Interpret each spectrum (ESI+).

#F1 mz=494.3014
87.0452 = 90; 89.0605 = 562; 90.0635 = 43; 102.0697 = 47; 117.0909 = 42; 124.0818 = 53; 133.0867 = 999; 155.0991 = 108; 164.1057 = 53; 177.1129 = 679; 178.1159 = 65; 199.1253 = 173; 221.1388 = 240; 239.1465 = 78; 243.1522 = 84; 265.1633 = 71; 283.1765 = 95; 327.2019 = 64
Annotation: Small ions: 89.0605 C4H9O2+, 87.0452 C4H7O2+. Commonly read as 89.0605 (polyethylene glycol unit), though other structures fit. RT = 207 s

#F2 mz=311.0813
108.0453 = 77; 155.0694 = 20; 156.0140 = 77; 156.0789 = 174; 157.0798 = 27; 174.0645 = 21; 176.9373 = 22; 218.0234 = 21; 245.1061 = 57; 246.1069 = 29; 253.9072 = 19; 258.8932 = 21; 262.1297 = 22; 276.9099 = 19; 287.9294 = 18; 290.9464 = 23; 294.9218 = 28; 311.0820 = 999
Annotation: [M+H]+ of C12H14N4O4S; best candidate, uncertain: Sulfadimethoxine, COc1cc(NS(=O)(=O)c2ccc(N)cc2)nc(OC)n1. Class: Benzene and substituted derivatives. Confidence 0.58. RT = 208 s.
Ranked candidates for C12H14N4O4S [M+H]+: Sulfadimethoxine, COc1cc(NS(=O)(=O)c2ccc(N)cc2)nc(OC)n1 (58%) | Sulfadoxine, COc1ncnc(NS(=O)(=O)c2ccc(N)cc2)c1OC (19%) | sulphamoprine, COc1cc(OC)nc(NS(=O)(=O)c2ccc(N)cc2)n1 (14%) | none of these (9%)
Assigned peaks: 108.0453: C6H6NO+ | 155.0694: C8H11O3+ loss of C4H4N4OS | 218.0234: C6H8N3O4S+ loss of C6H7N | 245.1061: C12H13N4O2+ loss of H2O2S | 311.0820: precursor

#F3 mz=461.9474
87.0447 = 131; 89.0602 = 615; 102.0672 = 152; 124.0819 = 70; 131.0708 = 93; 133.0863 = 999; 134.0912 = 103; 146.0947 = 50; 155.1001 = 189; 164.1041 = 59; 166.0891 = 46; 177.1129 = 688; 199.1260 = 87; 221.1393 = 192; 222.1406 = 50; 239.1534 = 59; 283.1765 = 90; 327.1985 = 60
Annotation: Small ions: 89.0602 C4H9O2+, 87.0447 C4H7O2+. Commonly read as 89.0602 (polyethylene glycol unit), though other structures fit. RT = 225 s

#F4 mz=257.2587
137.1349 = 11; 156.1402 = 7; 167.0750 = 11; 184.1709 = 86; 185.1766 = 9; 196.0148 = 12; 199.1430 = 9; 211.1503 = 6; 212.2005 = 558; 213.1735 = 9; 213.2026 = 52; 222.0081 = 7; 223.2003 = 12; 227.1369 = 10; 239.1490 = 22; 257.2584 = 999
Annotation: Mass differences fit C2H7N to 212.2005. Formula candidates: C15H33N2O+, score 0.30. RT = 241 s

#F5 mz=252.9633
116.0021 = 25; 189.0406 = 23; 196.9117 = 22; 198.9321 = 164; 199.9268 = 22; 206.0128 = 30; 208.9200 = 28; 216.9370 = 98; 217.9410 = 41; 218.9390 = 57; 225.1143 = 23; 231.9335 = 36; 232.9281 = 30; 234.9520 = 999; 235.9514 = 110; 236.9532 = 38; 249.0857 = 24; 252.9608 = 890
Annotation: Reads as inorganic or metal-containing ion. Confidence 0.80. RT = 244 s

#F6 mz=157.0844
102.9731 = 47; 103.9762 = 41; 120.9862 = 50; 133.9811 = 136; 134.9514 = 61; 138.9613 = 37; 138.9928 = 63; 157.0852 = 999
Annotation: Ion formula probably C6H14NaO3+. This scan alone may not settle the call. RT = 244 s

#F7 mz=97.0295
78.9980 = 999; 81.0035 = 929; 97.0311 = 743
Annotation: Ion formula probably C5H5O2+. This scan alone may not settle the call. RT = 245 s

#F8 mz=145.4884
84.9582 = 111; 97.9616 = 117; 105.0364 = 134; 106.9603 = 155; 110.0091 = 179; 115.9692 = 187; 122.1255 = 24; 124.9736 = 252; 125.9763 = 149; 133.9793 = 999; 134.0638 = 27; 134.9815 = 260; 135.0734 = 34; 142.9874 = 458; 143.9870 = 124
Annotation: Reads as inorganic or metal-containing ion. Confidence 0.80. RT = 251 s

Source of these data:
Organism or sample type: Homo sapiens
MS platform: maXis
Preparation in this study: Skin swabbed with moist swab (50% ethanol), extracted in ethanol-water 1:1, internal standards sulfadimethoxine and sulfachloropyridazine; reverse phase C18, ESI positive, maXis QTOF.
Material: facial skin swab
Extract: ethanol-water 1:1
Clinical group: healthy
Method: C18 reverse phase, ESI positive, maXis
Study: Shiseido skin samples
Tags: skin, beauty products
